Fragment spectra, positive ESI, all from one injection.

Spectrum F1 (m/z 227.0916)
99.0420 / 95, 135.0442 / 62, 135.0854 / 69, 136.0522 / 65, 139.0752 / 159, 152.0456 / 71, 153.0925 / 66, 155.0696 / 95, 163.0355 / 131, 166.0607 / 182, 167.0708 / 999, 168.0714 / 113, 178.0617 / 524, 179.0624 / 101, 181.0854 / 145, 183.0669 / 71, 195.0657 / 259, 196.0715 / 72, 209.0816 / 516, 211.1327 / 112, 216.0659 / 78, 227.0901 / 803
Likely formula C11H14O5 ([M+H]+, ion C11H15O5+). A better scan would help confirm this. RT = 1.9 min.
Peak formulas, by exact mass: 135.0442 C8H7O2+ (C3H8O3 lost); 139.0752 C8H11O2+ (C3H4O3 lost); 155.0696 C8H11O3+ (C3H4O2 lost); 167.0708 C9H11O3+ (C2H4O2 lost); 178.0617 C10H10O3+•; 181.0854 C10H13O3+ (CH2O2 lost); 227.0901 precursor

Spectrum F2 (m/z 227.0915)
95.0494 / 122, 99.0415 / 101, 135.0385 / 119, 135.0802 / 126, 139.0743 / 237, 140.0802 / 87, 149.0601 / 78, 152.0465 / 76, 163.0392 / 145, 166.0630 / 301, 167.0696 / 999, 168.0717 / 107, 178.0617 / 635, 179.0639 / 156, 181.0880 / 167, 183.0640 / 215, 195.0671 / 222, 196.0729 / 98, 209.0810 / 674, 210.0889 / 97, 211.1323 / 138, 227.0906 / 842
Likely formula C11H14O5 ([M+H]+, ion C11H15O5+). RT = 1.9 min.
Peak formulas, by exact mass: 95.0494 C6H7O+; 135.0802 C9H11O+ (C2H4O4 lost); 139.0743 C8H11O2+ (C3H4O3 lost); 149.0601 C9H9O2+ (C2H6O3 lost); 163.0392 C9H7O3+ (C2H8O2 lost); 167.0696 C9H11O3+ (C2H4O2 lost); 178.0617 C10H10O3+•; 183.0640 C9H11O4+ (C2H4O lost); 209.0810 C11H13O4+ (H2O lost); 227.0906 precursor

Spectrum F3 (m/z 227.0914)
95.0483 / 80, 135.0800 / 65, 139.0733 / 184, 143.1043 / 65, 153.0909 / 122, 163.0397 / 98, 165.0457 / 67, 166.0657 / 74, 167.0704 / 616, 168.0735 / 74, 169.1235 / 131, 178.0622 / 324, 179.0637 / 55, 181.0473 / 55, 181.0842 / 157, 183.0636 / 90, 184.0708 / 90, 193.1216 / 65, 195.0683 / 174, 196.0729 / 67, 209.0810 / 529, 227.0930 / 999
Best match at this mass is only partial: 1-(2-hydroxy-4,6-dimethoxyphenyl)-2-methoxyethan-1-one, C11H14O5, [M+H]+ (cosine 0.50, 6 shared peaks). Tentative formulas, best first: C11H15O5+ (score 0.96, explains 44%). The first would be C11H14O5 as [M+H]+. Under C11H15O5+: fragments: 209.0810 C11H13O4+, 167.0704 C9H11O3+, 153.0909 C9H13O2+, 135.0800 C9H11O+, 95.0483 C6H7O+. Neutral losses: H2O to 209.0810, C2H4O2 to 167.0704, C2H2O3 to 153.0909, C5H8O4 to 95.0483. RT = 1.9 min

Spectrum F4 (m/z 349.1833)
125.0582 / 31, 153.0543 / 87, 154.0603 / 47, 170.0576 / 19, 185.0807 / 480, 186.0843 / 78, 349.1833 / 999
[M+Na]+ of C14H30O8; best candidate, uncertain: heptaethylene glycol, OCCOCCOCCOCCOCCOCCOCCO. This ion alone may not settle the call. RT = 2.0 min.
Peak formulas, by exact mass: 153.0543 C8H9O3+; 185.0807 C9H13O4+; 349.1833 precursor

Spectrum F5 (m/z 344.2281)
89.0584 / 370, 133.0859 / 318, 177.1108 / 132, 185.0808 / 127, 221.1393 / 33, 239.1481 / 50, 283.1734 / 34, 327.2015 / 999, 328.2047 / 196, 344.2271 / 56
[M+NH4]+ of C14H30O8; best candidate, uncertain: heptaethylene glycol, OCCOCCOCCOCCOCCOCCOCCO. A better scan would help confirm this. RT = 2.0 min.
Possible structures for C14H30O8 [M+NH4]+ (probability): heptaethylene glycol, OCCOCCOCCOCCOCCOCCOCCO 54%; not listed 46%
Peak formulas, by exact mass: 133.0859 C6H13O3+; 177.1108 C8H17O4+; 185.0808 C9H13O4+; 239.1481 C10H23O6+; 327.2015 C14H31O8+ (NH3 lost); 344.2271 precursor

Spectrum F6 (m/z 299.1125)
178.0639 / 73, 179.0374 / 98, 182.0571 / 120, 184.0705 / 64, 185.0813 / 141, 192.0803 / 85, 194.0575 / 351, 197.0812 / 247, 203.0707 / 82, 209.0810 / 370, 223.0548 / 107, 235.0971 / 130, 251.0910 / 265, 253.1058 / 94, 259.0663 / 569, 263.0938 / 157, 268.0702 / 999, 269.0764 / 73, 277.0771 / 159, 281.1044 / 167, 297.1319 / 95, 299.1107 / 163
Ion formula C14H19O7+; adduct and structure open. This ion alone may not settle the call. RT = 1.9 min

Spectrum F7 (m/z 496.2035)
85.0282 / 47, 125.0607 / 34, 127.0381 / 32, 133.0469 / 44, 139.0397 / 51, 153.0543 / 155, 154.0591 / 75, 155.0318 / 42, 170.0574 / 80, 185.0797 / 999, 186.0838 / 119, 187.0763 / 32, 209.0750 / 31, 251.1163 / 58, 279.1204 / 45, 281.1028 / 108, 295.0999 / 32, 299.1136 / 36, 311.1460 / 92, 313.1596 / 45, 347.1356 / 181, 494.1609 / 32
Likely formula C20H30O13 ([M+NH4]+, ion C20H34NO13+). RT = 1.8 min.
Peak formulas, by exact mass: 85.0282 C4H5O2+; 153.0543 C8H9O3+; 185.0797 C9H13O4+; 347.1356 C18H21NO6+•

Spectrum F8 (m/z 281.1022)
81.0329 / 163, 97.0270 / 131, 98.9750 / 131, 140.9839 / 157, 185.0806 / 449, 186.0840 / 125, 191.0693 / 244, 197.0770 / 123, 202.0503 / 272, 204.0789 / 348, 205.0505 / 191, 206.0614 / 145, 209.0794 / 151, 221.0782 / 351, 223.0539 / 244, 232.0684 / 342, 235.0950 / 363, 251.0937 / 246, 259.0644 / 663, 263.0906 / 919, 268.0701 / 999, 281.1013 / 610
Best ion formula, uncertain: C14H17O6+. RT = 1.9 min

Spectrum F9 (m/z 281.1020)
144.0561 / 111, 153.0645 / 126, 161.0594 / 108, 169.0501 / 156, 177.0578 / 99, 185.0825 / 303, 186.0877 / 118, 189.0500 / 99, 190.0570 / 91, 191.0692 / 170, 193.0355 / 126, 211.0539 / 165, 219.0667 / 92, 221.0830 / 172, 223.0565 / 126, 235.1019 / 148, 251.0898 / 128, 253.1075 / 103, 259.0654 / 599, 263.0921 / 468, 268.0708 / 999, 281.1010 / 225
Best ion formula, uncertain: C14H17O6+. RT = 1.9 min

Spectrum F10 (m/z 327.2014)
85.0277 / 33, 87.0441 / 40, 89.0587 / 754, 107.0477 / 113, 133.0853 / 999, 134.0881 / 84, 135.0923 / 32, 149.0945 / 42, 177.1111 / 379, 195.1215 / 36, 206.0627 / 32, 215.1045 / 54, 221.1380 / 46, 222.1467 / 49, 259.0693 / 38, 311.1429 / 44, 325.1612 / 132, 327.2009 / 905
[M+H]+ of C14H30O8; best candidate, uncertain: heptaethylene glycol, OCCOCCOCCOCCOCCOCCOCCO. Likely class: Organooxygen compounds. A better scan would help confirm this. RT = 2.0 min.
Possible structures for C14H30O8 [M+H]+ (probability): heptaethylene glycol, OCCOCCOCCOCCOCCOCCOCCO 54%; CCOC(O)COCCOCCOCCOCCOCCO 3%; not listed 43%
Peak formulas, by exact mass: 89.0587 C4H9O2+; 133.0853 C6H13O3+; 177.1111 C8H17O4+; 221.1380 C10H21O5+; 327.2009 precursor

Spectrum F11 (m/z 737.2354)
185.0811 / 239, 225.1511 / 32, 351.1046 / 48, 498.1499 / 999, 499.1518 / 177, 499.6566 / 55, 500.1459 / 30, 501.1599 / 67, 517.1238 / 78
Tentative formulas, best first: C28H41N4O19+ (score 0.09, explains 92%). RT = 2.0 min

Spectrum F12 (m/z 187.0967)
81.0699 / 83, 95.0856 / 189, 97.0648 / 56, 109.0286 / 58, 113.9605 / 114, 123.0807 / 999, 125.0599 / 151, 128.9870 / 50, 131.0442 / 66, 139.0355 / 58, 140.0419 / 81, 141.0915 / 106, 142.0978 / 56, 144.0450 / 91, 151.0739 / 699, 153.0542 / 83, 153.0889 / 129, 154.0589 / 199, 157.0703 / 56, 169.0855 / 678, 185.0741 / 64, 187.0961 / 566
Likely formula C9H14O4 ([M+H]+, ion C9H15O4+). RT = 1.9 min.
Peak formulas, by exact mass: 81.0699 C6H9+; 95.0856 C7H11+ (C2H4O4 lost); 97.0648 C6H9O+ (C3H6O3 lost); 109.0286 C6H5O2+ (C3H10O2 lost); 123.0807 C8H11O+ (CH2O2 + H2O lost); 125.0599 C7H9O2+ (C2H6O2 lost); 141.0915 C8H13O2+ (CH2O2 lost); 153.0542 C8H9O3+ (CH6O lost); 169.0855 C9H13O3+ (H2O lost); 187.0961 precursor

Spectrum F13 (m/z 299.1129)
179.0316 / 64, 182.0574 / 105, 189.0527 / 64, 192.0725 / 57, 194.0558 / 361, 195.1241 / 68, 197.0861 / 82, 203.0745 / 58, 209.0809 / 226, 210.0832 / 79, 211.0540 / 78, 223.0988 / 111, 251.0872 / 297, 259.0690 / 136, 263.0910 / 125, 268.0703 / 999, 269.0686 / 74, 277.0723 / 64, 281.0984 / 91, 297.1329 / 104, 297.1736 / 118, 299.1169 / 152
Best ion formula, uncertain: C14H19O7+. This ion alone may not settle the call. Some main peaks are unassigned, so the spectrum may be mixed. RT = 1.9 min

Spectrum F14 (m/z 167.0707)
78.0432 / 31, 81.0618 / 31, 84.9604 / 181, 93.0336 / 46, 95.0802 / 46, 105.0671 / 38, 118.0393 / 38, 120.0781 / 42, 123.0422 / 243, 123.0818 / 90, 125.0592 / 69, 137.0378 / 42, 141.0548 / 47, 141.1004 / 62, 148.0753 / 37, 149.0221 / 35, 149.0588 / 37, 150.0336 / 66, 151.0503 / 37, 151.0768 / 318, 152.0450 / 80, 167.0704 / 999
Best ion formula, uncertain: C9H11O3+. A better scan would help confirm this. RT = 1.9 min

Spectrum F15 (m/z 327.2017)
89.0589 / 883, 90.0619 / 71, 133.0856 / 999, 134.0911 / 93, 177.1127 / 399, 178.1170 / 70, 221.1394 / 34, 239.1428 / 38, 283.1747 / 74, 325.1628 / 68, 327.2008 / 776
[M+H]+ of C14H30O8; best candidate, uncertain: heptaethylene glycol, OCCOCCOCCOCCOCCOCCOCCO. Likely class: Organooxygen compounds. A better scan would help confirm this. RT = 2.0 min.
Possible structures for C14H30O8 [M+H]+ (probability): heptaethylene glycol, OCCOCCOCCOCCOCCOCCOCCO 54%; not listed 46%
Peak formulas, by exact mass: 89.0589 C4H9O2+; 133.0856 C6H13O3+; 177.1127 C8H17O4+; 283.1747 C12H27O7+ (C2H4O lost); 327.2008 precursor

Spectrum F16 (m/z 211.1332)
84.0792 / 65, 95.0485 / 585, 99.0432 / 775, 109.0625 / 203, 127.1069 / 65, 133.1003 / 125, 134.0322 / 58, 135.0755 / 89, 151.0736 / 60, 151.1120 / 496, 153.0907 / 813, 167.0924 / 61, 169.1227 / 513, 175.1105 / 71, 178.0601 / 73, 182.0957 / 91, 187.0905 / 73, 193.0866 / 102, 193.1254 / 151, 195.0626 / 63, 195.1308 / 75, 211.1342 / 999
Tentative formulas, best first: C12H19O3+ (score 0.73, explains 34%). Under C12H19O3+: main product ions: 175.1105 C12H15O+, 169.1227 C10H17O2+, 153.0907 C9H13O2+, 151.1120 C10H15O+, 133.1003 C10H13+, 99.0432 C5H7O2+, 95.0485 C6H7O+. Neutral losses: C2H2O to 169.1227, C2H4O2 to 151.1120. RT = 2.0 min

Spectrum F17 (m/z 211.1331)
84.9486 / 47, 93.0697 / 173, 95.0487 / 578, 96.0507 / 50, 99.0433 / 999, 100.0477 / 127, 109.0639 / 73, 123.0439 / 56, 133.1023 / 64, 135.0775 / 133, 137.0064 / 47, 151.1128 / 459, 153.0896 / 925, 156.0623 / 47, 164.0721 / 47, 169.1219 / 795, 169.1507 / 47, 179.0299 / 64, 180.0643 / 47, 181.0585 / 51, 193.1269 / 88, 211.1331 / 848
Likely formula C12H18O3 ([M+H]+, ion C12H19O3+). A better scan would help confirm this. RT = 2.0 min.
Peak formulas, by exact mass: 93.0697 C7H9+; 95.0487 C6H7O+; 99.0433 C5H7O2+; 109.0639 C7H9O+; 123.0439 C7H7O2+ (C5H12O lost); 169.1219 C10H17O2+ (C2H2O lost); 211.1331 precursor

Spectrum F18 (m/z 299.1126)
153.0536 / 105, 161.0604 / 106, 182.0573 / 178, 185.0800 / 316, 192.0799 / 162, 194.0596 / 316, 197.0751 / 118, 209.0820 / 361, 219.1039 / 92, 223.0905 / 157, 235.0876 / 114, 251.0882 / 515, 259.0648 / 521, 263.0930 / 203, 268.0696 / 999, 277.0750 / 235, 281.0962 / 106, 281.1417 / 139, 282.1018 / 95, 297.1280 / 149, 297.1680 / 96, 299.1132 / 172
Best ion formula, uncertain: C14H19O7+. This ion alone may not settle the call. Some main peaks are unassigned, so the spectrum may be mixed. RT = 1.9 min

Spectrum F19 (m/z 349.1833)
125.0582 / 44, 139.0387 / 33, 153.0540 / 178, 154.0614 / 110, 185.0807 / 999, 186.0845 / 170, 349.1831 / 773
[M+Na]+ of C14H30O8; best candidate, uncertain: heptaethylene glycol, OCCOCCOCCOCCOCCOCCOCCO. This ion alone may not settle the call. RT = 2.0 min.
Peak formulas, by exact mass: 153.0540 C8H9O3+; 154.0614 C8H10O3+•; 185.0807 C9H13O4+; 349.1831 precursor

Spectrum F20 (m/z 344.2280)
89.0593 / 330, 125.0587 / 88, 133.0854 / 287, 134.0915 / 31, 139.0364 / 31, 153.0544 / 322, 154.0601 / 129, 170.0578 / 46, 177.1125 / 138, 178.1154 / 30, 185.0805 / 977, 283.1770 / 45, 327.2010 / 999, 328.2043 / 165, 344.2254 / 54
[M+NH4]+ of C14H30O8, probably heptaethylene glycol, OCCOCCOCCOCCOCCOCCOCCO. Likely class: Organooxygen compounds. RT = 2.0 min.
Possible structures for C14H30O8 [M+NH4]+ (probability): heptaethylene glycol, OCCOCCOCCOCCOCCOCCOCCO 90%; not listed 10%
Peak formulas, by exact mass: 89.0593 C4H9O2+ from *CCOCCO; 125.0587 C7H9O2+; 133.0854 C6H13O3+ from *CCOCCOCCO; 153.0544 C8H9O3+; 177.1125 C8H17O4+ from *CCOCCOCCOCCO; 185.0805 C9H13O4+; 327.2010 C14H31O8+ (NH3 lost); 344.2254 precursor

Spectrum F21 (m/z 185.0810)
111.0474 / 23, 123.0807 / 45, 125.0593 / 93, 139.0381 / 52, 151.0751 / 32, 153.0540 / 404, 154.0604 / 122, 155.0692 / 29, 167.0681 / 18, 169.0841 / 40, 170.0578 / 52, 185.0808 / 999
Likely 3,4,5-Trimethoxyphenol, COc1cc(O)cc(OC)c1OC or a close isomer (C9H12O4, [M+H]+). Likely class: Phenols. A better scan would help confirm this. RT = 1.8 min.
Possible structures for C9H12O4 [M+H]+ (probability): 3,4,5-Trimethoxyphenol, COc1cc(O)cc(OC)c1OC 21%; 2,4,5-trimethoxyphenol, COc1cc(OC)c(OC)cc1O 5%; 2,3,5-trimethoxyphenol, COc1cc(O)c(OC)c(OC)c1 4%; not listed 70%
Peak formulas, by exact mass: 123.0807 C8H11O+ (CH2O3 lost); 125.0593 C7H9O2+ (C2H4O2 lost); 139.0381 C7H7O3+ (C2H6O lost); 153.0540 C8H9O3+ (CH4O lost); 155.0692 C8H11O3+ (CH2O lost); 170.0578 C8H10O4+•; 185.0808 precursor

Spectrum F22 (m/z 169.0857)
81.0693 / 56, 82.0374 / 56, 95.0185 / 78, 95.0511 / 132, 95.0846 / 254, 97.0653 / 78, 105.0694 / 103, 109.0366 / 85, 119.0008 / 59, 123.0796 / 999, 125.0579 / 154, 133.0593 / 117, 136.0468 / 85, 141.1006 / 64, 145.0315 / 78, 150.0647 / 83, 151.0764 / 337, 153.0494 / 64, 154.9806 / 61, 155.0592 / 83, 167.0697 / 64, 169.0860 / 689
Likely formula C9H12O3 ([M+H]+, ion C9H13O3+). RT = 1.8 min.
Peak formulas, by exact mass: 81.0693 C6H9+ (C3H4O3 lost); 95.0846 C7H11+ (C2H2O3 lost); 97.0653 C6H9O+ (C3H4O2 lost); 105.0694 C8H9+ (CH2O2 + H2O lost); 123.0796 C8H11O+ (CH2O2 lost); 169.0860 precursor
